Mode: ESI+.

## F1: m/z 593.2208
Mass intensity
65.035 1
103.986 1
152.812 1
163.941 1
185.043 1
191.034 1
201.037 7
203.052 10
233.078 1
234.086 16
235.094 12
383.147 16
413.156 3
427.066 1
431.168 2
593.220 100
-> Tentatively Rourinoside, COc1cc(C(OC2OC(CO)C(O)C(O)C2O)C(CO)Oc2c(OC)cc(CCCO)cc2OC)ccc1O or a related isomer (C27H38O13, [M+Na]+). Likely class: Lignan glycosides. Elutes at 269 s.
Candidates for C27H38O13 [M+Na]+, with the chance of each: Rourinoside, COc1cc(C(OC2OC(CO)C(O)C(O)C2O)C(CO)Oc2c(OC)cc(CCCO)cc2OC)ccc1O 0.42 | none of these 0.58
Peak formulas, by exact mass: m/z 185.043 C6H10NaO5+ | m/z 191.034 C10H7O4+ | m/z 201.037 C6H10NaO6+ | m/z 203.052 C6H12NaO6+ | m/z 233.078 C11H14NaO4+ | m/z 234.086 C11H15NaO4+• | m/z 235.094 C11H16NaO4+ | m/z 383.147 C20H24NaO6+ | m/z 413.156 C21H26NaO7+ | m/z 431.168 C21H28NaO8+ | m/z 593.220 precursor

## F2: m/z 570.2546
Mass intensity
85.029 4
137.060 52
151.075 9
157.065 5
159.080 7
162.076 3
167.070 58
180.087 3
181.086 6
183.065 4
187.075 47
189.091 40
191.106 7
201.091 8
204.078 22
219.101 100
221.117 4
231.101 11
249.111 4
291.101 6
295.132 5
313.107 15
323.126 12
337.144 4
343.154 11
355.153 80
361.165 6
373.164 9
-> Tentatively COc1cc(CC2COC(c3cc(OC)c(OC4OC(CO)C(O)C(O)C4O)c(OC)c3)C2CO)ccc1O or a related isomer (C27H36O12, [M+NH4]+). Likely class: Lignan glycosides. Elutes at 267 s.
Peak formulas, by exact mass: m/z 137.060 C8H9O2+ | m/z 151.075 C9H11O2+ | m/z 157.065 C11H9O+ | m/z 159.080 C11H11O+ | m/z 167.070 C9H11O3+ | m/z 181.086 C10H13O3+ | m/z 183.065 C9H11O4+ | m/z 187.075 C12H11O2+ | m/z 189.091 C12H13O2+ | m/z 191.106 C12H15O2+ | m/z 201.091 C13H13O2+ | m/z 204.078 C12H12O3+• | m/z 219.101 C13H15O3+ | m/z 231.101 C14H15O3+ | m/z 291.101 C19H15O3+ | m/z 295.132 C19H19O3+ | m/z 313.107 C18H17O5+ | m/z 343.154 C20H23O5+ | m/z 361.165 C20H25O6+ | m/z 373.164 C21H25O6+

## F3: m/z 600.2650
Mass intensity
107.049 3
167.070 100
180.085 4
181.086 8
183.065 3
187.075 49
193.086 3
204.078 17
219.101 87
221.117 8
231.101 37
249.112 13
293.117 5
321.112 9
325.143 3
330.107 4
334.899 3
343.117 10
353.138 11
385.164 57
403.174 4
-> Likely formula C28H38O13 ([M+NH4]+, ion C28H42NO13+). Elutes at 268 s.
Peak formulas, by exact mass: m/z 167.070 C9H11O3+ | m/z 181.086 C10H13O3+ | m/z 187.075 C12H11O2+ | m/z 204.078 C12H12O3+• | m/z 219.101 C13H15O3+ | m/z 221.117 C13H17O3+ | m/z 231.101 C14H15O3+ | m/z 249.112 C14H17O4+ | m/z 293.117 C19H17O3+ | m/z 321.112 C20H17O4+

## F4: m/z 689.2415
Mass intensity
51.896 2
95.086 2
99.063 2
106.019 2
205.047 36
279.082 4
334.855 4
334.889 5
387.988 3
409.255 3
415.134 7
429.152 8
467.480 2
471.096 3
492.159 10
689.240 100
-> Tentative composition C32H42NaO15+. Elutes at 257 s.
Peak formulas, by exact mass: m/z 95.086 C7H11+ | m/z 205.047 C9H10NaO4+ | m/z 279.082 C21H11O+ | m/z 429.152 C21H26NaO8+ | m/z 492.159 C22H29NaO11+• | m/z 689.240 precursor

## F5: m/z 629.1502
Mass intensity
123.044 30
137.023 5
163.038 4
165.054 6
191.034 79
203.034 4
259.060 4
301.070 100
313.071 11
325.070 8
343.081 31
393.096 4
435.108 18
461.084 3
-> Tentatively O=C1CC(c2ccc(O)c(OC3OC(C(=O)O)C(O)C(O)C3O)c2)c2c(O)cc3c(c2O1)CC(O)C(c1ccc(O)c(O)c1)O3 or a related isomer (C30H28O15, [M+H]+). Likely class: Flavonoids. Elutes at 248 s.
Candidates for C30H28O15 [M+H]+, with the chance of each: O=C1CC(c2ccc(O)c(OC3OC(C(=O)O)C(O)C(O)C3O)c2)c2c(O)cc3c(c2O1)CC(O)C(c1ccc(O)c(O)c1)O3 0.21 | none of these 0.79
Peak formulas, by exact mass: m/z 123.044 C7H7O2+ | m/z 137.023 C7H5O3+ | m/z 165.054 C9H9O3+ | m/z 191.034 C10H7O4+ | m/z 259.060 C14H11O5+ | m/z 301.070 C16H13O6+ | m/z 313.071 C17H13O6+ | m/z 325.070 C18H13O6+ | m/z 343.081 C18H15O7+ | m/z 435.108 C24H19O8+

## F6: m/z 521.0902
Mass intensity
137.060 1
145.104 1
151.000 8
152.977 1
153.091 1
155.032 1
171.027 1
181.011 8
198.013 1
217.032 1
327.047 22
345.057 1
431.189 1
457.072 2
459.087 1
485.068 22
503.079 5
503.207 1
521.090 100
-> Tentative composition C21H22NaO14+. Elutes at 237 s.
Peak formulas, by exact mass: m/z 151.000 C5H4NaO4+ | m/z 155.032 C5H8NaO4+ | m/z 181.011 C6H6NaO5+ | m/z 217.032 C6H10NaO7+ | m/z 327.047 C15H12NaO7+ | m/z 503.079 C21H20NaO13+ loss of H2O | m/z 521.090 precursor

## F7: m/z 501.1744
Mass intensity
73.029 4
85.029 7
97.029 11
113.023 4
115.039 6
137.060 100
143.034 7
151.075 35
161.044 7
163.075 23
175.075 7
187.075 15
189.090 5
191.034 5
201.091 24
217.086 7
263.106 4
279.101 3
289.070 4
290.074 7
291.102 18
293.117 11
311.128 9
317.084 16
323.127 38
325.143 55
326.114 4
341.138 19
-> Tentative composition C26H29O10+. Another ion of the same compound would help confirm this. Elutes at 255 s.
Peak formulas, by exact mass: m/z 73.029 C3H5O2+ | m/z 85.029 C4H5O2+ | m/z 97.029 C5H5O2+ | m/z 113.023 C5H5O3+ | m/z 115.039 C5H7O3+ | m/z 137.060 C8H9O2+ | m/z 143.034 C6H7O4+ | m/z 151.075 C9H11O2+ | m/z 161.044 C6H9O5+ | m/z 163.075 C10H11O2+ | m/z 175.075 C11H11O2+ | m/z 187.075 C12H11O2+ | m/z 191.034 C10H7O4+ | m/z 201.091 C13H13O2+ | m/z 217.086 C13H13O3+ | m/z 289.070 C15H13O6+ | m/z 291.102 C19H15O3+ | m/z 293.117 C19H17O3+ | m/z 311.128 C19H19O4+ | m/z 323.127 C20H19O4+ | m/z 325.143 C20H21O4+ | m/z 341.138 C20H21O5+

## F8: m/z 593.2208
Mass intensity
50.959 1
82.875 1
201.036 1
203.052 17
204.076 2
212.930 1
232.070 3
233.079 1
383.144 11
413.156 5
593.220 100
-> Likely formula C27H38O13 ([M+Na]+, ion C27H38NaO13+). Elutes at 241 s.
Candidates for C27H38O13 [M+Na]+, with the chance of each: COc1cc(CCCO)ccc1OC(CO)C(OC1OC(CO)C(O)C(O)C1O)c1cc(OC)c(O)c(OC)c1 (in silico) 0.06 | Rourinoside, COc1cc(C(OC2OC(CO)C(O)C(O)C2O)C(CO)Oc2c(OC)cc(CCCO)cc2OC)ccc1O 0.05 | none of these 0.89
Peak formulas, by exact mass: m/z 201.036 C6H10NaO6+ | m/z 203.052 C6H12NaO6+ | m/z 204.076 C10H13NaO3+• | m/z 232.070 C11H13NaO4+• | m/z 233.079 C11H14NaO4+ | m/z 413.156 C21H26NaO7+ | m/z 593.220 precursor

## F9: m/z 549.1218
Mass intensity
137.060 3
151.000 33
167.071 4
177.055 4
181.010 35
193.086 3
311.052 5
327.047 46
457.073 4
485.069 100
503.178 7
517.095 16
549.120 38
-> Tentative composition C23H26NaO14+. Another ion of the same compound would help confirm this. Elutes at 269 s.
Peak formulas, by exact mass: m/z 151.000 C5H4NaO4+ | m/z 177.055 C10H9O3+ | m/z 181.010 C6H6NaO5+ | m/z 311.052 C15H12NaO6+ | m/z 327.047 C15H12NaO7+ | m/z 457.073 C20H18NaO11+ loss of C3H8O3 | m/z 517.095 C22H22NaO13+ loss of CH4O | m/z 549.120 precursor

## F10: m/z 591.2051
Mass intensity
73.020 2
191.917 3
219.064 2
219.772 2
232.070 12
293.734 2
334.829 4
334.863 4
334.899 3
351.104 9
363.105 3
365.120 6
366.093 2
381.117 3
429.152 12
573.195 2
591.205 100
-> Tentatively Citrusin B, COc1cc(C(O)C(CO)Oc2c(OC)cc(C=CCO)cc2OC)ccc1OC1OC(CO)C(O)C(O)C1O or a related isomer (C27H36O13, [M+Na]+). Likely class: Lignan glycosides. Elutes at 248 s.
Candidates for C27H36O13 [M+Na]+, with the chance of each: Citrusin B, COc1cc(C(O)C(CO)Oc2c(OC)cc(C=CCO)cc2OC)ccc1OC1OC(CO)C(O)C(O)C1O 0.57 | none of these 0.43
Peak formulas, by exact mass: m/z 219.064 C10H12NaO4+ | m/z 232.070 C11H13NaO4+• | m/z 351.104 C15H20NaO8+ | m/z 363.105 C16H20NaO8+ | m/z 365.120 C16H22NaO8+ | m/z 429.152 C21H26NaO8+ | m/z 573.195 C27H34NaO12+ loss of H2O | m/z 591.205 precursor

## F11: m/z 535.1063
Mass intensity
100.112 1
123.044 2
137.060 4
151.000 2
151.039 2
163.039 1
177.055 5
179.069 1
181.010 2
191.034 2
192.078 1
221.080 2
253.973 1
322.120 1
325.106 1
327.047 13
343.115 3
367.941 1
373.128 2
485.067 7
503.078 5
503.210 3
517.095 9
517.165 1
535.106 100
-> Tentative composition C22H24NaO14+. Elutes at 250 s.
Peak formulas, by exact mass: m/z 123.044 C7H7O2+ | m/z 137.060 C8H9O2+ | m/z 151.000 C5H4NaO4+ | m/z 151.039 C8H7O3+ | m/z 163.039 C9H7O3+ | m/z 177.055 C10H9O3+ | m/z 179.069 C10H11O3+ | m/z 181.010 C6H6NaO5+ | m/z 191.034 C10H7O4+ | m/z 221.080 C12H13O4+ | m/z 327.047 C15H12NaO7+ | m/z 343.115 C17H20NaO6+ | m/z 373.128 C20H21O7+ | m/z 503.078 C21H20NaO13+ loss of CH4O | m/z 517.095 C22H22NaO13+ loss of H2O | m/z 535.106 precursor

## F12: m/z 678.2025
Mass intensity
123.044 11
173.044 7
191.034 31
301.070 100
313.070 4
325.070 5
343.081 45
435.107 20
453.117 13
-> Tentative composition C31H36NO16+. Another ion of the same compound would help confirm this. Elutes at 265 s.
Peak formulas, by exact mass: m/z 123.044 C7H7O2+ | m/z 173.044 C7H9O5+ | m/z 191.034 C10H7O4+ | m/z 301.070 C16H13O6+ | m/z 325.070 C18H13O6+ | m/z 343.081 C18H15O7+ | m/z 435.107 C24H19O8+ | m/z 453.117 C24H21O9+

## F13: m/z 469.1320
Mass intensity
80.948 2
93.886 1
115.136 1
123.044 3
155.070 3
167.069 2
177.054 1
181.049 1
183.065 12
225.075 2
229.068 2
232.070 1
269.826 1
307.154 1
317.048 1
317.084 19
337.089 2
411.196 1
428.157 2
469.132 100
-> Likely Gaultherin, COC(=O)c1ccccc1OC1OC(COC2OCC(O)C(O)C2O)C(O)C(O)C1O or a close isomer (C19H26O12, [M+Na]+). Elutes at 234 s.
Peak formulas, by exact mass: m/z 123.044 C7H7O2+ | m/z 155.070 C8H11O3+ | m/z 181.049 C9H9O4+ | m/z 183.065 C9H11O4+ | m/z 225.075 C11H13O5+ | m/z 229.068 C8H14NaO6+ | m/z 307.154 C17H23O5+ | m/z 317.048 C10H14NaO10+ | m/z 317.084 C11H18NaO9+ | m/z 337.089 C14H18NaO8+ | m/z 469.132 precursor

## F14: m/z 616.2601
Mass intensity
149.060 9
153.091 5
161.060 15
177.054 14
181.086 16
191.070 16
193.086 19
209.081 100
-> Tentatively COc1cc(C=CCO)cc(OC)c1OC(CO)C(O)c1cc(OC)c(OC2OC(CO)C(O)C(O)C2O)c(OC)c1 or a related isomer (C28H38O14, [M+NH4]+). Likely class: Lignan glycosides. Elutes at 248 s.
Candidates for C28H38O14 [M+NH4]+, with the chance of each: COc1cc(C=CCO)cc(OC)c1OC(CO)C(O)c1cc(OC)c(OC2OC(CO)C(O)C(O)C2O)c(OC)c1 0.11 | COc1cc(C(O)C(COC2OC(CO)C(O)C(O)C2O)Oc2c(OC)cc(C=CCO)cc2OC)cc(OC)c1O 0.09 | COc1cc(C(O)C(CO)Oc2c(OC)cc(C=CCOC3OC(CO)C(O)C(O)C3O)cc2OC)cc(OC)c1O 0.04 | COc1cc(C(O)C(COC2C(O)OC(CO)C(O)C2O)Oc2c(OC)cc(C=CCO)cc2OC)cc(OC)c1O 0.03 | none of these 0.73
Peak formulas, by exact mass: m/z 149.060 C9H9O2+ | m/z 153.091 C9H13O2+ | m/z 161.060 C10H9O2+ | m/z 177.054 C10H9O3+ | m/z 181.086 C10H13O3+ | m/z 191.070 C11H11O3+ | m/z 193.086 C11H13O3+ | m/z 209.081 C11H13O4+

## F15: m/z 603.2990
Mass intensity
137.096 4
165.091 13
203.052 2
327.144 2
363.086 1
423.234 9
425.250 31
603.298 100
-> Likely formula C27H48O13 ([M+Na]+, ion C27H48NaO13+). A better scan would help confirm this. Elutes at 271 s.
Candidates for C27H48O13 [M+Na]+, with the chance of each: C=CC(C)(CCC=C(C)CCC(OC1OC(CO)C(O)C(O)C1O)C(C)(C)O)OC1OC(CO)C(O)C(O)C1O (in silico) 0.11 | C=CC(C)(CCC=C(C)CCC(O)C(C)(C)OC1OC(CO)C(O)C(O)C1O)OC1OC(CO)C(O)C(O)C1O (in silico) 0.04 | none of these 0.85
Peak formulas, by exact mass: m/z 137.096 C9H13O+ | m/z 165.091 C10H13O2+ | m/z 203.052 C6H12NaO6+ | m/z 327.144 C16H23O7+ | m/z 423.234 C21H36NaO7+ | m/z 425.250 C21H38NaO7+ | m/z 603.298 precursor

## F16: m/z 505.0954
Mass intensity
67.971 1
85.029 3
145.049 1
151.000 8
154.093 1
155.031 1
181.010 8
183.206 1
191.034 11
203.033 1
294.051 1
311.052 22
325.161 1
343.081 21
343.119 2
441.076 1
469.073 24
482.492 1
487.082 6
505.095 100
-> Likely formula C21H22O13 ([M+Na]+, ion C21H22NaO13+). Elutes at 252 s.
Peak formulas, by exact mass: m/z 85.029 C4H5O2+ | m/z 145.049 C6H9O4+ | m/z 151.000 C5H4NaO4+ | m/z 155.031 C5H8NaO4+ | m/z 181.010 C6H6NaO5+ | m/z 191.034 C10H7O4+ | m/z 203.033 C11H7O4+ | m/z 311.052 C15H12NaO6+ | m/z 343.119 C19H19O6+ | m/z 505.095 precursor

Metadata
Organism: Ilex verticillata
MS platform: Orbitrap Fusion
This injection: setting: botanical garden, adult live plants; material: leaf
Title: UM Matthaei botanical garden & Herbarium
